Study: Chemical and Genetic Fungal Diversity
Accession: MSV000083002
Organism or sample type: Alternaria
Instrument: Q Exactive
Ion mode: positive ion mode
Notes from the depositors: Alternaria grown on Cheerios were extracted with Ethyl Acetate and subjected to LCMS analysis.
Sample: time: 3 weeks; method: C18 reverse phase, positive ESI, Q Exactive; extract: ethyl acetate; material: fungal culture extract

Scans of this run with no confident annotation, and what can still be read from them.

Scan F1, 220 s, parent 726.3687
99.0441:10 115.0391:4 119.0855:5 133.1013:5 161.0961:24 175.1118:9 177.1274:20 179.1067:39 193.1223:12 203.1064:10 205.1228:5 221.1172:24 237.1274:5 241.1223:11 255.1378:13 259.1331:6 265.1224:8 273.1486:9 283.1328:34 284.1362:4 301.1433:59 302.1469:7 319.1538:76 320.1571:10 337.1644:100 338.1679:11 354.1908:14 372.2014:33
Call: Candidate ion formulas, none certain: C36H56NO14+, score 0.62. Top candidate: [M+NH4]+ of C36H52O14. Under C36H56NO14+: peaks explained: 372.2014 C18H30NO7+, 354.1908 C18H28NO6+, 337.1644 C18H25O6+, 319.1538 C18H23O5+, 301.1433 C18H21O4+, 283.1328 C18H19O3+, 273.1486 C17H21O3+, 265.1224 C18H17O2+, 259.1331 C16H19O3+, 255.1378 C17H19O2+, 241.1223 C16H17O2+, 237.1274 C17H17O+, 221.1172 C13H17O3+, 205.1228 C13H17O2+, 203.1064 C13H15O2+, 193.1223 C12H17O2+, 179.1067 C11H15O2+, 177.1274 C12H17O+, 175.1118 C12H15O+, 161.0961 C11H13O+, 133.1013 C10H13+, 119.0855 C9H11+, 115.0391 C5H7O3+, 99.0441 C5H7O2+. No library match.

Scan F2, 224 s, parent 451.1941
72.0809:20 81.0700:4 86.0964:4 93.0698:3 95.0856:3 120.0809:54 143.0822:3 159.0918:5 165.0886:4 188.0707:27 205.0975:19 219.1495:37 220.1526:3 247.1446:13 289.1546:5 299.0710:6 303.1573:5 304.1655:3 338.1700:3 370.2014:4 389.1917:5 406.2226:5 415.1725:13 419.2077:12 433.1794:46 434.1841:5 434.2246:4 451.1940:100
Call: Precursor loses 2 H2O to 415.1725. Fragments with one fitting formula: 159.0918 C10H11N2+, 120.0809 C8H10N+, 95.0856 C7H11+, 93.0698 C7H9+, 86.0964 C5H12N+, 81.0700 C6H9+, 72.0809 C4H10N+. Formula: undetermined. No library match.

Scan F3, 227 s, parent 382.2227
81.0699:21[C6H9+] 95.0491:15[C6H7O+] 95.0855:17[C7H11+] 107.0856:21[C8H11+] 109.1012:29[C8H13+] 119.0855:24[C9H11+] 121.1012:33 123.0440:30[C7H7O2+] 133.1014:18[C10H13+] 139.0390:15[C7H7O3+] 141.0547:24[C7H9O3+] 145.1012:25[C11H13+] 147.1168:31[C11H15+] 159.1167:15[C12H15+] 187.1482:29[C14H19+] 189.1638:32[C14H21+] 211.1123:22 221.1155:14 229.1224:57 247.1329:32[C15H19O3+] 327.1953:21 329.2108:35 337.1644:52[C18H25O6+ loss of C2H7N] 341.1356:100 345.2055:42 346.2092:17 347.2212:25 363.2166:23
Call: Best ion formula, uncertain: C20H32NO6+.

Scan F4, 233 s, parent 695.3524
133.1012:2 154.0498:2 182.0448:30[C8H8NO4+] 330.1700:26[C19H24NO4+] 331.1736:3 341.1357:6 348.1803:100[C19H26NO5+] 349.1837:11 377.1568:7[C15H25N2O9+]
Call: Best ion formula, uncertain: C38H51N2O10+.

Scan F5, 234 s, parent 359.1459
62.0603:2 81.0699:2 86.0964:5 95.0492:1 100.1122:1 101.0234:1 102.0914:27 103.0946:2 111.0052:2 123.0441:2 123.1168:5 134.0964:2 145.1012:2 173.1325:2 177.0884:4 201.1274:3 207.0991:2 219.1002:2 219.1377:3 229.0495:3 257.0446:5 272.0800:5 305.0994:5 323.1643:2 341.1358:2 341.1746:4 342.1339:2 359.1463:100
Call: Fragments with one fitting formula: 173.1325 C13H17+, 145.1012 C11H13+, 134.0964 C9H12N+, 123.1168 C9H15+, 123.0441 C7H7O2+, 102.0914 C5H12NO+, 101.0234 C4H5O3+, 100.1122 C6H14N+, 95.0492 C6H7O+, 86.0964 C5H12N+, 81.0699 C6H9+, 62.0603 C2H8NO+. Formula: undetermined. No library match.

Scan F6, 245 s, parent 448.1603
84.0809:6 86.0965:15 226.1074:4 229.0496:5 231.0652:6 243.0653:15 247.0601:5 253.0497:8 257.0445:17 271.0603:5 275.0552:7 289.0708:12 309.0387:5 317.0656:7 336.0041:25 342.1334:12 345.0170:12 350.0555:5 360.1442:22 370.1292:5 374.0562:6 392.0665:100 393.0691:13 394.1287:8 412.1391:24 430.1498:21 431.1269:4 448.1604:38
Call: Precursor loses H2O to 430.1498, 2 H2O to 412.1391. Fragments with one fitting formula: 86.0965 C5H12N+, 84.0809 C5H10N+. Formula: undetermined. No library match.

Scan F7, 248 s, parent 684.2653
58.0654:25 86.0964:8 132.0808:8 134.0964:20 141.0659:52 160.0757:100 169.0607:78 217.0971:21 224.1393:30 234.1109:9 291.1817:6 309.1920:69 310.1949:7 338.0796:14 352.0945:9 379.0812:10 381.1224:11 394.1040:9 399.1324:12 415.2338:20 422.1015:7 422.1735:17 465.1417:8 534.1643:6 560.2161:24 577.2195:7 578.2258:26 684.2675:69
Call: Fragments with one fitting formula: 169.0607 C7H9N2O3+, 141.0659 C6H9N2O2+, 134.0964 C9H12N+, 132.0808 C9H10N+, 86.0964 C5H12N+, 58.0654 C3H8N+. Formula: undetermined. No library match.

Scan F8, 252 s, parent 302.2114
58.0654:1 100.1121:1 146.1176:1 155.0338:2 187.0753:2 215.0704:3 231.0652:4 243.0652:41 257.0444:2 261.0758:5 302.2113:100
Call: Best ion formula, uncertain: C19H28NO2+. Another ion of the same compound would help confirm this.
